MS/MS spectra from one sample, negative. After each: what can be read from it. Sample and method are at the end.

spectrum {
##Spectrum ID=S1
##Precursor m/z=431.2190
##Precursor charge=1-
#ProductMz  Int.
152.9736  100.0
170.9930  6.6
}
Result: Tentatively the lipid LPA 18:3 (C21H37O7P, [M-H]-). A better scan would help confirm this. (p = 0.66). RT 47.9 min. Collision energy 35.

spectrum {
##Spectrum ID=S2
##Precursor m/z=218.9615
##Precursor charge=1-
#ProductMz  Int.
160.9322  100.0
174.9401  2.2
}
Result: The ion is C8H5Cl2O3-. A better scan would help confirm this. Much of the strong signal is not assigned to this ion. RT 47.9 min. Collision energy 35.

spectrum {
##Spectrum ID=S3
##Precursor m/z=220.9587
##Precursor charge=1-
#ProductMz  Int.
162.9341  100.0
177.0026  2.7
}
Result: The ion is C8H5Cl2O3-. What was isolated is the M+2 isotope of that ion. RT 47.9 min. Collision energy 35.

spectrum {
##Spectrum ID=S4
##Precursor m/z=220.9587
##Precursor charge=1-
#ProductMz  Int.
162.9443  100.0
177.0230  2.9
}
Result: The ion is C8H5Cl2O3-. What was isolated is the M+2 isotope of that ion. RT 47.9 min. Collision energy 35.

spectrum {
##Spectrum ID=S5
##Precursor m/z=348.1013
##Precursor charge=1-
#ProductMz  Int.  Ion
207.0477  100.0  C11H11O2S-
304.0834  83.0
}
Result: [M-H]- of C16H19N3O4S; a weak lead is Ampicillin, CC1(C)SC2C(NC(=O)C(N)c3ccccc3)C(=O)N2C1C(=O)O or something close to it. A better scan would help confirm this. (p = 0.56). RT 47.9 min. Collision energy 35.
Ranked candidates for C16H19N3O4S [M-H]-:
Ampicillin, CC1(C)SC2C(NC(=O)C(N)c3ccccc3)C(=O)N2C1C(=O)O 56%
CC1(C)SC2CN(NC(=O)Cc3ccccc3)C(=O)N2C1C(=O)O 3%
CC1(C(=O)O)CSC2C(NC(=O)C(N)c3ccccc3)C(=O)N2C1 3%
something else 38%

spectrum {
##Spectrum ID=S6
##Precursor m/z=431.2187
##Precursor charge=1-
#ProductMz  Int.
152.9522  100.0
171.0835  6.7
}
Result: Ion formula probably C21H36O7P-. A better scan would help confirm this. Much of the strong signal is not assigned to this ion. RT 47.9 min. Collision energy 35.

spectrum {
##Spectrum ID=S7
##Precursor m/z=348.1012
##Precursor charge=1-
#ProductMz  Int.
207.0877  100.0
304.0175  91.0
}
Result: Ion formula probably C16H18N3O4S-. A better scan would help confirm this. Much of the strong signal is not assigned to this ion. RT 48.0 min. Collision energy 35.

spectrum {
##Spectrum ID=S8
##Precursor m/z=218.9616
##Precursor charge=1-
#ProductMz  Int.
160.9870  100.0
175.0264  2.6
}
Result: Ion formula probably C8H5Cl2O3-. Much of the strong signal is not assigned to this ion. RT 47.9 min. Collision energy 35.

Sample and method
Listed for the study as a whole: Jatropha curcas, blank sample
Mass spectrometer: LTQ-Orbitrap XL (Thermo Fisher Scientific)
Sample: tissue: fruit; organism: Jatropha curcas; isolate: KDRI2022_SE15_JC0002
Title: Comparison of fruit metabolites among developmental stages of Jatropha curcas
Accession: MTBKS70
